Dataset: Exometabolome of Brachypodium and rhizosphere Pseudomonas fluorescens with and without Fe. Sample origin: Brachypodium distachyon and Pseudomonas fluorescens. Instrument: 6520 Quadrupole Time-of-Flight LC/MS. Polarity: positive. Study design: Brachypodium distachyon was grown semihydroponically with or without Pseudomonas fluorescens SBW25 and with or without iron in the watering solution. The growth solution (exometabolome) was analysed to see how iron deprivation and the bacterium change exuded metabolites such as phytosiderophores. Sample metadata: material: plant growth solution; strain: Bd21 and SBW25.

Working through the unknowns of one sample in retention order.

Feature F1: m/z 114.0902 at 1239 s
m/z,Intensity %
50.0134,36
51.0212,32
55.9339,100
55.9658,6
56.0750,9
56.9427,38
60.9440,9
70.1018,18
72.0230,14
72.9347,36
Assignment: Tentative composition C6H12NO+. Some main peaks are unassigned, so the spectrum may be mixed.

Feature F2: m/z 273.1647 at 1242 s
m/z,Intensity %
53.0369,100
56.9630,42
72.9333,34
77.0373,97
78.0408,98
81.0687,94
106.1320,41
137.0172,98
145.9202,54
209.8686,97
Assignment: Fragments with one fitting formula: 81.0687 C6H9+, 77.0373 C6H5+.

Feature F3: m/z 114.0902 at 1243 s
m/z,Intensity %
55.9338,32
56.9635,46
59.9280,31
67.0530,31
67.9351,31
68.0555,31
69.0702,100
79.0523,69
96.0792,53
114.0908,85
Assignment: The ion is C6H12NO+. A better scan would help confirm this.

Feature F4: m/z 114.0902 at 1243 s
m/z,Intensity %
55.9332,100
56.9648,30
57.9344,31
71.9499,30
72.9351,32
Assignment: Likely inorganic or metal-containing ion.

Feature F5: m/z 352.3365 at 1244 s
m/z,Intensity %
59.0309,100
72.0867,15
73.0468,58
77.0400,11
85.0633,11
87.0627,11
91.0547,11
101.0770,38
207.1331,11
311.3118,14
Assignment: Not annotated.

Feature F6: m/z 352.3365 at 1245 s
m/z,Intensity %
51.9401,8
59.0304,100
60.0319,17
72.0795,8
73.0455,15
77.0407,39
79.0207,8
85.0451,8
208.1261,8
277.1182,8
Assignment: Fragments with one fitting formula: 72.0795 C4H10N+.

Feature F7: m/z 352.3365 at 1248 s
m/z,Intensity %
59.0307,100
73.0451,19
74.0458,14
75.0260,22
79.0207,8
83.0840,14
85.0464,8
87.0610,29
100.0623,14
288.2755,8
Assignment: Fragments with one fitting formula: 83.0840 C6H11+.

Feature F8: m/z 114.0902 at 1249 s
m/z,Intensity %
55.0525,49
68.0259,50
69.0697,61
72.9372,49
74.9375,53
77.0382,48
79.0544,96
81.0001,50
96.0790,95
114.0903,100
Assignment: Likely formula C6H11NO ([M+H]+, ion C6H12NO+). Some main peaks are unassigned, so the spectrum may be mixed.

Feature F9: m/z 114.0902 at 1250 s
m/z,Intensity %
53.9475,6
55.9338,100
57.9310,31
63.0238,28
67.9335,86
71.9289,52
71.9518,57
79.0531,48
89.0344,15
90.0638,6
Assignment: Tentative composition C6H12NO+. Some main peaks are unassigned, so the spectrum may be mixed.

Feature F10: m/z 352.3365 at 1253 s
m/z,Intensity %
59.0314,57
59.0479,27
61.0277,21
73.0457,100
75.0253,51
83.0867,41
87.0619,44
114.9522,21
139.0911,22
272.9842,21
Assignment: Fragments with one fitting formula: 61.0277 C2H5O2+, 59.0479 C3H7O+.

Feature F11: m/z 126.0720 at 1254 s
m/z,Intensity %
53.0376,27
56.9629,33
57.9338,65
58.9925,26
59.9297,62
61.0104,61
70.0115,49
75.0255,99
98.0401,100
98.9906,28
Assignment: Likely inorganic or metal-containing ion. A better scan would help confirm this.

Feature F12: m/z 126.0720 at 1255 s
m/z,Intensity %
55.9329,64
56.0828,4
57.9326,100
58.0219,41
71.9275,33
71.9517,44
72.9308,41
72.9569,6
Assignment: Likely inorganic or metal-containing ion. A better scan would help confirm this.

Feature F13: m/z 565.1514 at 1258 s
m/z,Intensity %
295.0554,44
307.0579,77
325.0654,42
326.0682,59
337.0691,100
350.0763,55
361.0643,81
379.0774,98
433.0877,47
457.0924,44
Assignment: [M+H]+ of C26H28O14; probably Schaftoside, O=c1cc(-c2ccc(O)cc2)oc2c(C3OCC(O)C(O)C3O)c(O)c(C3OC(CO)C(O)C(O)C3O)c(O)c12 or a near isomer.

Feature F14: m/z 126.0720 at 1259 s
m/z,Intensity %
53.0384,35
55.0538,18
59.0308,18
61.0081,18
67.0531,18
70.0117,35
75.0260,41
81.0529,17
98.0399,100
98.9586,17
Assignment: Neutral losses: C2H4 to 98.0399.

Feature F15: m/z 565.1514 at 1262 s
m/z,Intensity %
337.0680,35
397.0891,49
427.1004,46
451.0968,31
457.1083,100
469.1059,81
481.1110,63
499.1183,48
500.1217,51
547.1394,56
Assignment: Neutral losses: H2O to 547.1394.
